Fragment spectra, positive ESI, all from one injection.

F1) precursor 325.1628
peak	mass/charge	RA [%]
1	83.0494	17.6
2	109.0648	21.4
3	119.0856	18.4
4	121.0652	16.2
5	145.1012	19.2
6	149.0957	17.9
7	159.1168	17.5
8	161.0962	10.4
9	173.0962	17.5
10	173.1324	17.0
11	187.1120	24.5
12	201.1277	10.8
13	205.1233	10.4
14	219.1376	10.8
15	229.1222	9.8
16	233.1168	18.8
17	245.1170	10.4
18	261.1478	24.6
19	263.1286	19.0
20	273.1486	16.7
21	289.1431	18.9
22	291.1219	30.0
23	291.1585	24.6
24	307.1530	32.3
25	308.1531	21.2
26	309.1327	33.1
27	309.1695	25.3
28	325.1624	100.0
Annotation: Probably not a sample metabolite as such: calcium adduct ion, CaC12H31NO4S+. (p = 0.52). RT = 5.9 min

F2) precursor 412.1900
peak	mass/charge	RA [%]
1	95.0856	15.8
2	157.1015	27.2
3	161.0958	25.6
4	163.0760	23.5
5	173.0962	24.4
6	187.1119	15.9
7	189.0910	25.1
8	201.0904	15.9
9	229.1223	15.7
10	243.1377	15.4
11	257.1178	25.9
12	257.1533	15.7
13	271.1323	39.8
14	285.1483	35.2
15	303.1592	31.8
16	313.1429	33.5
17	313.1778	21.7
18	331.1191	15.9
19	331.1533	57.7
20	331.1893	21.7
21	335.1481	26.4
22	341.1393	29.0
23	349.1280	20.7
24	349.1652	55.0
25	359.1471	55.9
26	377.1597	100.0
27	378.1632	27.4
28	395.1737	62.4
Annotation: By mass alone: 157.1015 C12H13+, 95.0856 C7H11+. RT = 5.8 min

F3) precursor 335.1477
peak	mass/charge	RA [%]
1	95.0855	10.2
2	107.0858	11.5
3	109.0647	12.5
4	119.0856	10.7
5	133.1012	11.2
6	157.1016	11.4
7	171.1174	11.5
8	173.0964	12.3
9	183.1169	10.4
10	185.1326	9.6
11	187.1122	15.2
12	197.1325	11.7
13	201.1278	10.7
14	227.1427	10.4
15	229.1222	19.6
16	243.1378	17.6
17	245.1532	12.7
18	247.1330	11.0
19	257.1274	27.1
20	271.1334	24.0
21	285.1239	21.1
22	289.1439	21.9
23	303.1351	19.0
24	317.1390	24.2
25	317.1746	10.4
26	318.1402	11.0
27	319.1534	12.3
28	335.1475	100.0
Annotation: Likely formula C18H22O6 ([M+H]+, ion C18H23O6+). (p = 0.82). RT = 5.8 min.
Peaks:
m/z 335.1475 C18H23O6+ precursor
m/z 317.1390 C18H21O5+ loss of H2O
m/z 289.1439 C17H21O4+ loss of CH2O2
m/z 271.1334 C17H19O3+ loss of CH2O2 + H2O
m/z 247.1330 C15H19O3+ loss of C3H4O3
m/z 245.1532 C16H21O2+ loss of C2H2O4
m/z 243.1378 C16H19O2+ loss of C2H4O4
m/z 229.1222 C15H17O2+
m/z 227.1427 C16H19O+
m/z 201.1278 C14H17O+
m/z 197.1325 C15H17+
m/z 187.1122 C13H15O+
m/z 185.1326 C14H17+
m/z 183.1169 C14H15+
m/z 173.0964 C12H13O+
m/z 171.1174 C13H15+
m/z 157.1016 C12H13+
m/z 133.1012 C10H13+
m/z 119.0856 C9H11+
m/z 109.0647 C7H9O+
m/z 107.0858 C8H11+
m/z 95.0855 C7H11+

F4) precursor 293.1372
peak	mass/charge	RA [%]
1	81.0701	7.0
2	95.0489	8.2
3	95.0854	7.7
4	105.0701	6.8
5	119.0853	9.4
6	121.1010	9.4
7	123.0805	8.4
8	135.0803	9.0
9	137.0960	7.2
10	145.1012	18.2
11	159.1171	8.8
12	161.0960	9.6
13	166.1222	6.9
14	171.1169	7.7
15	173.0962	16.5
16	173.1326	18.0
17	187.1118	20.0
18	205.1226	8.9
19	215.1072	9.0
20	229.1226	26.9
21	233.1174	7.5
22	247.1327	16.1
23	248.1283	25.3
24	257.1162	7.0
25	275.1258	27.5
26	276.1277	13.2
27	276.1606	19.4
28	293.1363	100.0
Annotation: Tentative composition C16H21O5+. (p = 0.75). RT = 5.8 min.
Peaks:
m/z 293.1363 C16H21O5+ precursor
m/z 257.1162 C16H17O3+ loss of 2 H2O
m/z 247.1327 C15H19O3+ loss of CH2O2
m/z 233.1174 C14H17O3+ loss of C2H4O2
m/z 229.1226 C15H17O2+ loss of CH2O2 + H2O
m/z 215.1072 C14H15O2+ loss of C2H6O3
m/z 205.1226 C13H17O2+ loss of C3H4O3
m/z 187.1118 C13H15O+
m/z 173.1326 C13H17+
m/z 173.0962 C12H13O+
m/z 171.1169 C13H15+
m/z 161.0960 C11H13O+
m/z 159.1171 C12H15+
m/z 145.1012 C11H13+
m/z 137.0960 C9H13O+
m/z 135.0803 C9H11O+
m/z 123.0805 C8H11O+
m/z 121.1010 C9H13+
m/z 119.0853 C9H11+
m/z 105.0701 C8H9+
m/z 95.0854 C7H11+
m/z 95.0489 C6H7O+
m/z 81.0701 C6H9+

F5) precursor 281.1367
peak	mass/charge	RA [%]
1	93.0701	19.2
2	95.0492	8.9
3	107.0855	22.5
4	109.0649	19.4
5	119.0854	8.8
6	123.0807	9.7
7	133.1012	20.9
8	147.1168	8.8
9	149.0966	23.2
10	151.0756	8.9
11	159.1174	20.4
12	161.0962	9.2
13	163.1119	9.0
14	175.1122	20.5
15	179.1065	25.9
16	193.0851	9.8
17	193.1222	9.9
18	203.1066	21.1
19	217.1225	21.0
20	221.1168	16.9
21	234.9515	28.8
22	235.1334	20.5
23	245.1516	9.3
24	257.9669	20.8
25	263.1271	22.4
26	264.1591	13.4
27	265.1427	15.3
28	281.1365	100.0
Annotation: Likely formula C15H20O5 ([M+H]+, ion C15H21O5+). (p = 0.80). RT = 5.7 min.
Peaks:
m/z 281.1365 C15H21O5+ precursor
m/z 263.1271 C15H19O4+ loss of H2O
m/z 235.1334 C14H19O3+ loss of CH2O2
m/z 221.1168 C13H17O3+ loss of C2H4O2
m/z 217.1225 C14H17O2+ loss of CH2O2 + H2O
m/z 203.1066 C13H15O2+ loss of C2H6O3
m/z 193.1222 C12H17O2+ loss of C3H4O3
m/z 193.0851 C11H13O3+ loss of C4H8O2
m/z 179.1065 C11H15O2+
m/z 175.1122 C12H15O+
m/z 163.1119 C11H15O+
m/z 161.0962 C11H13O+
m/z 159.1174 C12H15+
m/z 151.0756 C9H11O2+
m/z 149.0966 C10H13O+
m/z 147.1168 C11H15+
m/z 133.1012 C10H13+
m/z 123.0807 C8H11O+
m/z 119.0854 C9H11+
m/z 109.0649 C7H9O+
m/z 107.0855 C8H11+
m/z 95.0492 C6H7O+
m/z 93.0701 C7H9+
Possible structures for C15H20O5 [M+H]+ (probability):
C=C1C(=O)OC2C1CCC(C)C1(CCC(=O)O1)C2(C)O 34%
not listed 66%

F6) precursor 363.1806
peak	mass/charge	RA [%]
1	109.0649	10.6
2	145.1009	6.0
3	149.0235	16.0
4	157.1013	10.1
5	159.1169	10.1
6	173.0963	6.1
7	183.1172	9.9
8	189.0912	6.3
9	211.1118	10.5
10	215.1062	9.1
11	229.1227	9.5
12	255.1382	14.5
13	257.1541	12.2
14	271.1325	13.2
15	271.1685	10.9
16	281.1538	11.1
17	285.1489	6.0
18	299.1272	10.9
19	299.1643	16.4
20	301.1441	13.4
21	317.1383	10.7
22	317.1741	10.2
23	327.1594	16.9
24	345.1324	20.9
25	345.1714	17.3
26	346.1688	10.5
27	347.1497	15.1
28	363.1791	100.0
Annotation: Likely formula C20H26O6 ([M+H]+, ion C20H27O6+). (p = 0.84). RT = 5.8 min.
Peaks:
m/z 363.1791 C20H27O6+ precursor
m/z 347.1497 C19H23O6+ loss of CH4
m/z 345.1714 C20H25O5+ loss of H2O
m/z 327.1594 C20H23O4+ loss of 2 H2O
m/z 317.1741 C19H25O4+ loss of CH2O2
m/z 317.1383 C18H21O5+ loss of C2H6O
m/z 301.1441 C18H21O4+ loss of C2H6O2
m/z 299.1643 C19H23O3+ loss of CH2O2 + H2O
m/z 299.1272 C18H19O4+ loss of C2H8O2
m/z 285.1489 C18H21O3+ loss of C2H6O3
m/z 281.1538 C19H21O2+ loss of CH6O4
m/z 271.1685 C18H23O2+ loss of C2H4O4
m/z 271.1325 C17H19O3+ loss of C3H8O3
m/z 257.1541 C17H21O2+
m/z 255.1382 C17H19O2+
m/z 229.1227 C15H17O2+
m/z 215.1062 C14H15O2+
m/z 211.1118 C15H15O+
m/z 189.0912 C12H13O2+
m/z 183.1172 C14H15+
m/z 173.0963 C12H13O+
m/z 159.1169 C12H15+
m/z 157.1013 C12H13+
m/z 149.0235 C8H5O3+
m/z 145.1009 C11H13+
m/z 109.0649 C7H9O+

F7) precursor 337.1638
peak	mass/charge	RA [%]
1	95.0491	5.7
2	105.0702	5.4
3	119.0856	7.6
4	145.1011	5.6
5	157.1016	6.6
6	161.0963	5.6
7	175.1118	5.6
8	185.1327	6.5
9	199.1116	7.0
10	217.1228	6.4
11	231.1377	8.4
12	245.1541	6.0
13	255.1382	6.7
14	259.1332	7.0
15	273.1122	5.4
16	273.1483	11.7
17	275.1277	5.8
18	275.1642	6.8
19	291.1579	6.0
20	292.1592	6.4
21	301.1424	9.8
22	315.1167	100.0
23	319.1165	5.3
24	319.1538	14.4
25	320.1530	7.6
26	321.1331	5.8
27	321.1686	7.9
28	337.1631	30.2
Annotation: Likely formula C18H24O6 ([M+H]+, ion C18H25O6+). Much of the strong signal is not assigned to this ion. RT = 5.8 min

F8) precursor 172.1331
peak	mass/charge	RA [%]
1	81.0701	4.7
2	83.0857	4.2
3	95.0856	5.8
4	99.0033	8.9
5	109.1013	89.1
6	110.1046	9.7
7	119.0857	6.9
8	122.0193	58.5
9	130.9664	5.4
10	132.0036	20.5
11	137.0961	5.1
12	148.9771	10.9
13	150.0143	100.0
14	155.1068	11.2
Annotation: Likely formula C9H14O2 ([M+NH4]+, ion C9H18NO2+). Much of the strong signal is not assigned to this ion. RT = 5.8 min

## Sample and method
Source given for the study: environmental samples
Acquired on: Q Exactive
Preparation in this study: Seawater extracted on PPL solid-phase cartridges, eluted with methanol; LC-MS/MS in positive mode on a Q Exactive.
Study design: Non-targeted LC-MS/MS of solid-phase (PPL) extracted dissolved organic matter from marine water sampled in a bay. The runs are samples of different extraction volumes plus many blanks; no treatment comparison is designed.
Method: positive mode
Extract: PPL solid-phase extraction
Material: seawater dissolved organic matter
Dataset: Marine DOM Hawaii K-Bay Survey
